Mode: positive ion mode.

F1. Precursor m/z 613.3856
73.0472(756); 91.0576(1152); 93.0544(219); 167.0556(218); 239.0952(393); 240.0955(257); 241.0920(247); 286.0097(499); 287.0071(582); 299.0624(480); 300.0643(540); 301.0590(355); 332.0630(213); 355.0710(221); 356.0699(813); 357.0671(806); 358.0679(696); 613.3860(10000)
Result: By mass alone: 93.0544 C3H9O3+. No formula scored well. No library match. RT = 21.6 min

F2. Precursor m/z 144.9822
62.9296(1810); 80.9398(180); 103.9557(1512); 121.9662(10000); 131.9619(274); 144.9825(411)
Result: Likely inorganic or metal-containing ion. RT = 21.6 min

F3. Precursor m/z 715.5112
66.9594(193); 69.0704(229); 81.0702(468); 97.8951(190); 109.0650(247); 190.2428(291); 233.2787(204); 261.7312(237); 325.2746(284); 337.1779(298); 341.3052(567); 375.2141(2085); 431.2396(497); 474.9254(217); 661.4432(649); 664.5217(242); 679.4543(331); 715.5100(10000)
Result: Best ion formula, uncertain: C41H72NaO8+. RT = 21.6 min.
Fragment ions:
69.0704 C5H9+
81.0702 C6H9+
109.0650 C7H9O+
325.2746 C20H37O3+
341.3052 C21H41O3+
375.2141 C20H32NaO5+
431.2396 C23H36NaO6+
715.5100 C41H72NaO8+ (precursor)

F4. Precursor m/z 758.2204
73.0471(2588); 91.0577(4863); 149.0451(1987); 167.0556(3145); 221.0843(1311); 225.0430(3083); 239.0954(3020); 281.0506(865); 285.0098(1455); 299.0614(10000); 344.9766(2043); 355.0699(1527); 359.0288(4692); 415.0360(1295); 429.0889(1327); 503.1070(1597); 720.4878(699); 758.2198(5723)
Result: Likely siloxane background ion. RT = 21.6 min

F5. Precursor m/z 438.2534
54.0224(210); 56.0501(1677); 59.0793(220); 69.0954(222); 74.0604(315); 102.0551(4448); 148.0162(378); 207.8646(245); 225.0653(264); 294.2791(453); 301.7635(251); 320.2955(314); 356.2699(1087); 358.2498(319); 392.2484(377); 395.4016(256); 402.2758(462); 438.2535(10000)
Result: By mass alone: 102.0551 C4H8NO2+, 74.0604 C3H8NO+, 56.0501 C3H6N+. No formula scored well. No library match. RT = 21.7 min

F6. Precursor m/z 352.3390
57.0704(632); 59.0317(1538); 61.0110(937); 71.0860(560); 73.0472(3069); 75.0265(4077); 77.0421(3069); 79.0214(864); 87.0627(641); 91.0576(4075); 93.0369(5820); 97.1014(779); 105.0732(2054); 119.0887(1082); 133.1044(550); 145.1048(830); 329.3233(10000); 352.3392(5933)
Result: By mass alone: 97.1014 C7H13+, 71.0860 C5H11+, 57.0704 C4H9+. No formula scored well. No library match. RT = 21.7 min

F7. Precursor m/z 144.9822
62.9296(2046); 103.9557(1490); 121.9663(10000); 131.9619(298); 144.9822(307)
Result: Likely inorganic or metal-containing ion. RT = 21.7 min

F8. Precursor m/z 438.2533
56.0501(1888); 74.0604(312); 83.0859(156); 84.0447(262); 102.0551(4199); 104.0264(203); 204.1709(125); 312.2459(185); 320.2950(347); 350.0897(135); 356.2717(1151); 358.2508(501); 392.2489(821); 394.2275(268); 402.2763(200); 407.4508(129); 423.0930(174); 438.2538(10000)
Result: Neutral losses: CH2O2 to 392.2489. By mass alone: 102.0551 C4H8NO2+, 84.0447 C4H6NO+, 74.0604 C3H8NO+, 56.0501 C3H6N+. No formula scored well. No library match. RT = 21.7 min

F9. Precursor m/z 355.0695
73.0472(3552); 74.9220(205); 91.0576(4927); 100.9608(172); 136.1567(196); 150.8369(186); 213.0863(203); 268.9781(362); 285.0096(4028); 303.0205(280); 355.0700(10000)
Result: Likely siloxane background ion. RT = 21.7 min

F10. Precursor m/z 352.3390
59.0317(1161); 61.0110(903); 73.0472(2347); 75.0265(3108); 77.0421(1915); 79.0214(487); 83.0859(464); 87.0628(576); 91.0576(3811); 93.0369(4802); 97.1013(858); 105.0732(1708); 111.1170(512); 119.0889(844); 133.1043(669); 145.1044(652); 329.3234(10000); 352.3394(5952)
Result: By mass alone: 111.1170 C8H15+, 97.1013 C7H13+. No formula scored well. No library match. RT = 21.8 min

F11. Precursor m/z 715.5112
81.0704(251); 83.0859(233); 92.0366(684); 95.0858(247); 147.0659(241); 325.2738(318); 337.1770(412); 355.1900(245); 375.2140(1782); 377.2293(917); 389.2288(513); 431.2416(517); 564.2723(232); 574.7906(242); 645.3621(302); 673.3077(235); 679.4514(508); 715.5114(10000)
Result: Best ion formula, uncertain: C41H72NaO8+. RT = 21.8 min.
Fragment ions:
81.0704 C6H9+
83.0859 C6H11+
95.0858 C7H11+
147.0659 C6H11O4+
325.2738 C20H37O3+
355.1900 C22H27O4+
375.2140 C20H32NaO5+
377.2293 C20H34NaO5+
389.2288 C21H34NaO5+
431.2416 C23H36NaO6+
715.5114 C41H72NaO8+ (precursor)

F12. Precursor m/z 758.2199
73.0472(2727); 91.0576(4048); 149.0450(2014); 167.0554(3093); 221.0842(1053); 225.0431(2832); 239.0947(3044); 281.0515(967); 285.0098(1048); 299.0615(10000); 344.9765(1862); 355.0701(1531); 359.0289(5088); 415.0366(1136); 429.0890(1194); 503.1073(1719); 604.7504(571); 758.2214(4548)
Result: Likely siloxane background ion. RT = 21.8 min

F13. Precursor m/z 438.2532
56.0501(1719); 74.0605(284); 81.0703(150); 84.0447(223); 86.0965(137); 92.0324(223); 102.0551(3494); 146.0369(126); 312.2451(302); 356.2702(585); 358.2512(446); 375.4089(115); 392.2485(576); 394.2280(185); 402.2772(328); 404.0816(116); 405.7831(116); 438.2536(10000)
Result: Neutral losses: CH2O2 to 392.2485. By mass alone: 102.0551 C4H8NO2+, 84.0447 C4H6NO+, 74.0605 C3H8NO+, 56.0501 C3H6N+. No formula scored well. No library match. RT = 21.8 min

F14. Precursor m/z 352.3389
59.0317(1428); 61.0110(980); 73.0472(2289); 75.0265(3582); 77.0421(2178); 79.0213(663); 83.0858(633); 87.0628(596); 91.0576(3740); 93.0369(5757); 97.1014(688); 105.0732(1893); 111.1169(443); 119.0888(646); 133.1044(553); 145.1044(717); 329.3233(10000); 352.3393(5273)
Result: By mass alone: 97.1014 C7H13+, 83.0858 C6H11+. No formula scored well. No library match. RT = 21.9 min

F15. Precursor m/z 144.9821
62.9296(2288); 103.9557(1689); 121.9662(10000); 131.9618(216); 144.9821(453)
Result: Likely inorganic or metal-containing ion. RT = 21.9 min

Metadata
Sample origin: Caenorhabditis elegans
Instrument: Q Exactive HF
Sample: genotype: wild type; material: worm body (endo-metabolome); strain: N2 (wild type); method: positive mode, MS2 top10
Dataset: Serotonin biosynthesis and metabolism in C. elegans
Tags: metabolomics, C. elegans, serotonin, tryptophan hydroxylase, phenylalanine hydroxylase, biosynthesis
